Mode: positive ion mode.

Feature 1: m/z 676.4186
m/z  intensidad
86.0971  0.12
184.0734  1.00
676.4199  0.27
A weak lead: PC 26:3;O2, C34H62NO10P, [M+H]+. RT = 278 s.
Annotated peaks: 676.4199: C34H63NO10P+ precursor | 86.0971: C5H12N+

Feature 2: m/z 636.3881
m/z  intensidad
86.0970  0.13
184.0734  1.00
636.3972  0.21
Best ion formula, uncertain: C31H59NO10P+. RT = 279 s.
Annotated peaks: 636.3972: C31H59NO10P+ precursor | 86.0970: C5H12N+

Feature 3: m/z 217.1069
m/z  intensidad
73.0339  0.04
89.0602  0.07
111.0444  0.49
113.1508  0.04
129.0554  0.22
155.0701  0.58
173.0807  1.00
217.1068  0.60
Tentatively Lactone G (AA-DEG), O=C1CCCCC(=O)OCCOCCO1 (C10H16O5, [M+H]+). A better scan would help confirm this. RT = 275 s.
Possible structures for C10H16O5 [M+H]+ (probability): 0.58 Lactone G (AA-DEG), O=C1CCCCC(=O)OCCOCCO1 | 0.42 something else
Annotated peaks: 217.1068: C10H17O5+ precursor | 173.0807: C8H13O4+ loss of C2H4O | 155.0701: C8H11O3+ loss of C2H6O2 | 129.0554: C6H9O3+ loss of C4H8O2 | 111.0444: C6H7O2+ | 89.0602: C4H9O2+

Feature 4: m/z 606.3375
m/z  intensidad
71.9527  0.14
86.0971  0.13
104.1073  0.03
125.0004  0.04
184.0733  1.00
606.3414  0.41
Best ion formula, uncertain: C29H53NO10P+. RT = 257 s.
Annotated peaks: 606.3414: C29H53NO10P+ precursor | 86.0971: C5H12N+

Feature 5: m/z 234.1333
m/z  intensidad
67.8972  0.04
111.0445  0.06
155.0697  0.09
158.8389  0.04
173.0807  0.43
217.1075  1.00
[M+NH4]+ of C10H16O5; probably Lactone G (AA-DEG), O=C1CCCCC(=O)OCCOCCO1 or a near isomer. RT = 258 s.
Possible structures for C10H16O5 [M+NH4]+ (probability): 0.42 Lactone G (AA-DEG), O=C1CCCCC(=O)OCCOCCO1 | 0.58 something else
Annotated peaks: 217.1075: C10H17O5+ loss of NH3 | 173.0807: C8H13O4+ loss of C2H7NO | 111.0445: C6H7O2+

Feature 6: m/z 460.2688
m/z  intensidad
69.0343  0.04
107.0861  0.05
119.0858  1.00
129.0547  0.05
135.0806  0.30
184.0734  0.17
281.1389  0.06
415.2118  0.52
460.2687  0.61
Best ion formula, uncertain: C26H38NO6+. A better scan would help confirm this. RT = 241 s.
Annotated peaks: 460.2687: C26H38NO6+ precursor | 415.2118: C24H31O6+ loss of C2H7N | 281.1389: C15H21O5+ | 135.0806: C9H11O+ | 129.0547: C6H9O3+ | 119.0858: C9H11+ | 107.0861: C8H11+

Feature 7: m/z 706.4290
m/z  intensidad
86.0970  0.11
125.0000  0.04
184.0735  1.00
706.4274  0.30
Best ion formula, uncertain: C35H65NO11P+. RT = 240 s.
Annotated peaks: 706.4274: C35H65NO11P+ precursor | 86.0970: C5H12N+

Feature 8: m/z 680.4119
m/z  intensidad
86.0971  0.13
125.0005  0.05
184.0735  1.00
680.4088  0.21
Best ion formula, uncertain: C33H63NO11P+. RT = 283 s.
Annotated peaks: 680.4088: C33H63NO11P+ precursor | 86.0971: C5H12N+

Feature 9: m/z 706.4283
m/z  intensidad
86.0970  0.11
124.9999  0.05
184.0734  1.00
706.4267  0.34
Best ion formula, uncertain: C35H65NO11P+. RT = 261 s.
Annotated peaks: 706.4267: C35H65NO11P+ precursor | 86.0970: C5H12N+

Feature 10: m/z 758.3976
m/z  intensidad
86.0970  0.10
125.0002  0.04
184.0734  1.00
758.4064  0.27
Small ions: 86.0970 C5H12N+. Formula candidates: C41H57N3NaO9+ (score 0.18, explains 100%). RT = 239 s

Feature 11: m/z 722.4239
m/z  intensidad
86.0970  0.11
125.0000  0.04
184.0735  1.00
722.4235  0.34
Small ions: 86.0970 C5H12N+. Formula candidates: C35H65NO12P+ (score 0.86, explains 94%). The first would be C35H64NO12P as [M+H]+. RT = 246 s

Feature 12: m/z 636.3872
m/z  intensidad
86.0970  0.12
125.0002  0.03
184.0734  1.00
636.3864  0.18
Best ion formula, uncertain: C31H59NO10P+. RT = 266 s.
Annotated peaks: 636.3864: C31H59NO10P+ precursor | 86.0970: C5H12N+

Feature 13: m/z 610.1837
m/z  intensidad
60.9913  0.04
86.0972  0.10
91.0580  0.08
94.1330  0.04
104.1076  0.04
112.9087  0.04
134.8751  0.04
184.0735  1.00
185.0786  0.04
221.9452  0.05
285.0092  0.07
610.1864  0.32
Likely siloxane background ion. A better scan would help confirm this. RT = 256 s

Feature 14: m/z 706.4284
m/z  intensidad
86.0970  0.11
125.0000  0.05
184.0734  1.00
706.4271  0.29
Best ion formula, uncertain: C35H65NO11P+. RT = 250 s.
Annotated peaks: 706.4271: C35H65NO11P+ precursor | 86.0970: C5H12N+

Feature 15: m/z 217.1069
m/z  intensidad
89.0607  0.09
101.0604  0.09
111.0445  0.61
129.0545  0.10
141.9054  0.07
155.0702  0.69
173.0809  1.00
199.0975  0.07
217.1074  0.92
Tentatively Lactone G (AA-DEG), O=C1CCCCC(=O)OCCOCCO1 (C10H16O5, [M+H]+). A better scan would help confirm this. RT = 241 s.
Possible structures for C10H16O5 [M+H]+ (probability): 0.58 Lactone G (AA-DEG), O=C1CCCCC(=O)OCCOCCO1 | 0.42 something else
Annotated peaks: 217.1074: C10H17O5+ precursor | 199.0975: C10H15O4+ loss of H2O | 173.0809: C8H13O4+ loss of C2H4O | 155.0702: C8H11O3+ loss of C2H6O2 | 129.0545: C6H9O3+ loss of C4H8O2 | 111.0445: C6H7O2+ | 101.0604: C5H9O2+ | 89.0607: C4H9O2+

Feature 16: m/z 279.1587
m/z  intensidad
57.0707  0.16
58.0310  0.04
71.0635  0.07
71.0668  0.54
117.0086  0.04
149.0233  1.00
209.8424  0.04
[M+H]+ of C16H22O4; a weak lead is Dibutyl phthalate, CCCCOC(=O)c1ccccc1C(=O)OCCCC or something close to it. Likely class: Benzene and substituted derivatives. RT = 254 s.
Possible structures for C16H22O4 [M+H]+ (probability): 0.53 Dibutyl phthalate, CCCCOC(=O)c1ccccc1C(=O)OCCCC | 0.12 Diisobutyl phthalate, CC(C)COC(=O)c1ccccc1C(=O)OCC(C)C | 0.05 Octyl hydrogen phthalate, CCCCCCCCOC(=O)c1ccccc1C(=O)O | 0.03 2-Methyl butyl propyl phthalate, CCCOC(=O)c1ccccc1C(=O)OCC(C)CC | 0.27 something else
Annotated peaks: 149.0233: C8H5O3+ | 57.0707: C4H9+

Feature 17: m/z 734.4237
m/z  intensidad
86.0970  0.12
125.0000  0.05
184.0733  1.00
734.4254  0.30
Small ions: 86.0970 C5H12N+. Formula candidates: C36H65NO12P+ (score 0.64, explains 100%); C41H61NNaO9+ (score 0.32, explains 100%). The first would be C36H64NO12P as [M+H]+. RT = 257 s

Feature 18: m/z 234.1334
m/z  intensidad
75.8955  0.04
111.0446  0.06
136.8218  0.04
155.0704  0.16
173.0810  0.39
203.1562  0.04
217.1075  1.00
[M+NH4]+ of C10H16O5; probably Lactone G (AA-DEG), O=C1CCCCC(=O)OCCOCCO1 or a near isomer. RT = 236 s.
Possible structures for C10H16O5 [M+NH4]+ (probability): 0.42 Lactone G (AA-DEG), O=C1CCCCC(=O)OCCOCCO1 | 0.58 something else
Annotated peaks: 217.1075: C10H17O5+ loss of NH3 | 173.0810: C8H13O4+ loss of C2H7NO | 155.0704: C8H11O3+ loss of C2H9NO2 | 111.0446: C6H7O2+

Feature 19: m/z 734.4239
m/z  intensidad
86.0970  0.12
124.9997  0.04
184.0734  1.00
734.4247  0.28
Small ions: 86.0970 C5H12N+. Formula candidates: C41H61NNaO9+ (score 0.25, explains 93%). RT = 280 s

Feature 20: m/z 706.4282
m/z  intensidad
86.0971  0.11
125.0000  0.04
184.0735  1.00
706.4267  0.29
Best ion formula, uncertain: C35H65NO11P+. RT = 271 s.
Annotated peaks: 706.4267: C35H65NO11P+ precursor | 86.0971: C5H12N+

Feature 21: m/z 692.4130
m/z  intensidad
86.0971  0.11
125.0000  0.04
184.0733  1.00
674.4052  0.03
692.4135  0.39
C34H63NO11P+; most likely C34H62NO11P as [M+H]+. No structure assigned. RT = 264 s.
Annotated peaks: 692.4135: C34H63NO11P+ precursor | 86.0971: C5H12N+

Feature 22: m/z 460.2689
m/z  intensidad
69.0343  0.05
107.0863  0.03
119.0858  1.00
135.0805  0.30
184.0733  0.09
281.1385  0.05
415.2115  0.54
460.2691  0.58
Formula candidates: C26H38NO6+ (score 0.90, explains 100%). If C26H38NO6+: main product ions: 415.2115 C24H31O6+, 281.1385 C15H21O5+, 135.0805 C9H11O+, 119.0858 C9H11+, 69.0343 C4H5O+. RT = 284 s

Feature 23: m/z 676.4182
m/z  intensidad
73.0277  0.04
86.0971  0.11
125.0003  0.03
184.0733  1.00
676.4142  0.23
Likely the lipid PC 26:3;O2 (C34H62NO10P, [M+H]+). RT = 256 s.
Annotated peaks: 676.4142: C34H63NO10P+ precursor | 86.0971: C5H12N+

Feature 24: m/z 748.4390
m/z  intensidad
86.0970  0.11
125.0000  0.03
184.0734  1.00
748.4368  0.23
Small ions: 86.0970 C5H12N+. Formula candidates: C37H67NO12P+ (score 0.55, explains 87%); C42H63NNaO9+ (score 0.10, explains 87%). The first would be C37H66NO12P as [M+H]+. RT = 236 s

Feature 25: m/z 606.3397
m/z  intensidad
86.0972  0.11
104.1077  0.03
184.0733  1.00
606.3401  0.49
Best ion formula, uncertain: C29H53NO10P+. RT = 268 s.
Annotated peaks: 606.3401: C29H53NO10P+ precursor | 86.0972: C5H12N+

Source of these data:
Acquired on: Q Exactive
Study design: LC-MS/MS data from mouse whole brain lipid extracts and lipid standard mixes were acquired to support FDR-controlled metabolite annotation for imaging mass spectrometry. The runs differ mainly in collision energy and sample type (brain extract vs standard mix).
Run details: material: lipid standard mix; run type: standard; method: reverse phase LC, Q Exactive, positive mode
Data set: MetaboLights MTBLS378 - GNPS FDR-controlled metabolite annotation for high-resolution imaging mass spectrometry imaging MS (LC-MS assay)
